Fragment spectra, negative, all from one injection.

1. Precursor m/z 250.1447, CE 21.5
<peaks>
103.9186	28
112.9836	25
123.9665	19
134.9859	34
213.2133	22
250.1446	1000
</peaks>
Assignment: Likely inorganic or metal-containing ion. A better scan would help confirm this. Retention 1325 s.

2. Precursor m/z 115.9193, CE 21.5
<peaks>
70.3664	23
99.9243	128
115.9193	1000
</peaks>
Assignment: Likely inorganic or metal-containing ion. A better scan would help confirm this. Retention 1325 s.

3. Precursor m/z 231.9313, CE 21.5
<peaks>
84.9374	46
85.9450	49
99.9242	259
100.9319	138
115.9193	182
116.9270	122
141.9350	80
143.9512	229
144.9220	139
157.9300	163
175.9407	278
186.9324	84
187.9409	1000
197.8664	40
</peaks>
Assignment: Likely inorganic or metal-containing ion. Retention 1324 s.

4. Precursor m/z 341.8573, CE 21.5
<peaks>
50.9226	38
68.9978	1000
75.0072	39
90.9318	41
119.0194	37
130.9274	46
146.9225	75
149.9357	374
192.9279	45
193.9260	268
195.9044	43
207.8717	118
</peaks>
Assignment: Likely inorganic or metal-containing ion. Retention 1323 s.

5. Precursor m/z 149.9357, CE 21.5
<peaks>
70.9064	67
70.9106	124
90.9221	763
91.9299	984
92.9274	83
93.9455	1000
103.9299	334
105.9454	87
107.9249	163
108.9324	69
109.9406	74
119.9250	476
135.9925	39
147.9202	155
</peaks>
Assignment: Likely inorganic or metal-containing ion. Retention 1321 s.

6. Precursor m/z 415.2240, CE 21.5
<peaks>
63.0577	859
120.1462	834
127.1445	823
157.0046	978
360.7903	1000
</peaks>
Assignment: Best ion formula, uncertain: C23H31N2O5-. This ion alone may not settle the call. Some main peaks are unassigned, so the spectrum may be mixed. Retention 1323 s.

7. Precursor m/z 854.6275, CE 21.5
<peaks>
70.9966	176
89.0231	57
94.9612	52
119.0327	44
179.0544	54
279.2327	683 [C18H31O2-]
367.3583	188 [C24H47O2-]
503.3520	50 [C27H52O6P-]
545.7769	46
592.3984	51 [C30H59NO8P-]
646.6154	214 [C42H80NO3-]
732.8599	40
808.6707	311
854.6288	1000 [precursor]
</peaks>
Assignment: Best ion formula, uncertain: C48H89NO9P-. Retention 1326 s.

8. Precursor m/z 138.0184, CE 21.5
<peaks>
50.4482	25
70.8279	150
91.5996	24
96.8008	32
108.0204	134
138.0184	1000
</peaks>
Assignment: Likely inorganic or metal-containing ion. A better scan would help confirm this. Retention 1322 s.

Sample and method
Species: Solanum lycopersicum
MS platform: Thermo Q Exactive Plus Orbitrap
Preparation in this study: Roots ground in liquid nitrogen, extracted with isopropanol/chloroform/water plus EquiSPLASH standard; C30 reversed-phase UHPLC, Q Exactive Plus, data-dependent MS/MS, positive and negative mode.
Run details: material: roots; method: C30 reversed phase, negative mode; extract: isopropanol/chloroform/methanol lipid extraction; treatment: hypoxia (48 h waterlogging); strain: Moneymaker
Title: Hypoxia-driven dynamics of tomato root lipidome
